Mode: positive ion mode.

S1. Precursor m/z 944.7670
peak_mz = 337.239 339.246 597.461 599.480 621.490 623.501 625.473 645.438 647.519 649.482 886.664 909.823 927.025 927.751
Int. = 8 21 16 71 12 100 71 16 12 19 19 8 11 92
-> Ion C61H102NO6+, likely [M+NH4]+ of C61H98O6; structure open. tR 1595 s.

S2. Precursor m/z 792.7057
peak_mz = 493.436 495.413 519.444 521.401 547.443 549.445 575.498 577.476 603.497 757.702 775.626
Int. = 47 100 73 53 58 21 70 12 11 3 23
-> The ion is C49H94NO6+. Some main peaks are unassigned, so the spectrum may be mixed. tR 1595 s.

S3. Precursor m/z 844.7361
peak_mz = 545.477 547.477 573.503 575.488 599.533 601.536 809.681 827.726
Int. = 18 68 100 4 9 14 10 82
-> Tentative composition C53H98NO6+. tR 1597 s.

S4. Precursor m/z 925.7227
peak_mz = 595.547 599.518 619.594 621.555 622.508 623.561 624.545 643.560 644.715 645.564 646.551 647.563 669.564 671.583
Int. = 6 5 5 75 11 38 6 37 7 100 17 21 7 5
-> The ion is C59H98NaO6+. Likely class: Glycerolipids. This scan alone may not settle the call. (p = 0.93). tR 1599 s.
Annotated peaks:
643.560 = C40H76NaO4+
623.561 = C39H75O5+
622.508 = C43H67NaO+•
621.555 = C41H74NaO2+
599.518 = C43H67O+

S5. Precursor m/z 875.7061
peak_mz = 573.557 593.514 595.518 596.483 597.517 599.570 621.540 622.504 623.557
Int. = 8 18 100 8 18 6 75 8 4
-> The ion is C55H96NaO6+. This scan alone may not settle the call. tR 1604 s.

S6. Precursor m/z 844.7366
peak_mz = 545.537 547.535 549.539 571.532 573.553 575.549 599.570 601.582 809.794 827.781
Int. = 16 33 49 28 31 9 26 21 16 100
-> Tentative composition C53H98NO6+. This scan alone may not settle the call. tR 1606 s.

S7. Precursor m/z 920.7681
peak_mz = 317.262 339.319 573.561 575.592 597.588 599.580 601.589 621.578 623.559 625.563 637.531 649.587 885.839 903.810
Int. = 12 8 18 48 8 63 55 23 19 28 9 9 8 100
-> Tentative composition C59H102NO6+. tR 1607 s.

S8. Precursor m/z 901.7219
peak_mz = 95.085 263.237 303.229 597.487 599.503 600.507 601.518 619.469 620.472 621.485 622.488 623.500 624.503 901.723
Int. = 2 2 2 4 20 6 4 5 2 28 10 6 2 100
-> Tentative composition C57H98NaO6+. tR 1607 s.
Annotated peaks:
901.723 = C57H98NaO6+ precursor
601.518 = C39H69O4+
599.503 = C39H67O4+
597.487 = C39H65O4+
303.229 = C18H32NaO2+
263.237 = C18H31O+
95.085 = C7H11+

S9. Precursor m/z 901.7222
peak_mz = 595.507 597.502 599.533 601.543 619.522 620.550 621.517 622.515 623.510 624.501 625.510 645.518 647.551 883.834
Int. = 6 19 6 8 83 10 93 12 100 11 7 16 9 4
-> The ion is C57H98NaO6+. This scan alone may not settle the call. tR 1616 s.

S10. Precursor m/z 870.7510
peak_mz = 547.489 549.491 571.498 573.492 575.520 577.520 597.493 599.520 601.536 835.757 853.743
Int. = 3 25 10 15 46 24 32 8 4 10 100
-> Tentative composition C55H100NO6+. tR 1617 s.

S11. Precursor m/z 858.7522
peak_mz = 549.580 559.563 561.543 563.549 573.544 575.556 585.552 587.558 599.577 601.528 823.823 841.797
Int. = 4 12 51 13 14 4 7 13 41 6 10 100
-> Tentative composition C54H100NO6+. This scan alone may not settle the call. tR 1618 s.

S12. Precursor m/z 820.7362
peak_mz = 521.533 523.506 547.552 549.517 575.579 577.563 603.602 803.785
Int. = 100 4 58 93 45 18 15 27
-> Tentative composition C51H98NO6+. tR 1624 s.

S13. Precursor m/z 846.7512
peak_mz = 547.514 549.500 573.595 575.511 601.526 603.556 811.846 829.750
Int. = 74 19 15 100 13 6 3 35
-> Tentative composition C53H100NO6+. This scan alone may not settle the call. (p = 0.83). tR 1624 s.
Annotated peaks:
829.750 = C53H99NO5+•
603.556 = C36H75O6+
573.595 = C40H77O+

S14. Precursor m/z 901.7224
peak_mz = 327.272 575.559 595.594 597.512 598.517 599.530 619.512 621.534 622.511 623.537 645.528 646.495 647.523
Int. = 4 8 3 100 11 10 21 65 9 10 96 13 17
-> The ion is C57H98NaO6+. This scan alone may not settle the call. tR 1625 s.

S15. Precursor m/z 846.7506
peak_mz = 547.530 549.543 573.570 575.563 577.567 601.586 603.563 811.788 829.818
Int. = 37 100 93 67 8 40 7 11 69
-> Tentative composition C53H100NO6+. This scan alone may not settle the call. tR 1632 s.

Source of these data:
Source: Homo sapiens
Mass spectrometer: LTQ Velos ETD
Method: LC-MS/MS lipidomics positive mode
Material: blood plasma
Clinical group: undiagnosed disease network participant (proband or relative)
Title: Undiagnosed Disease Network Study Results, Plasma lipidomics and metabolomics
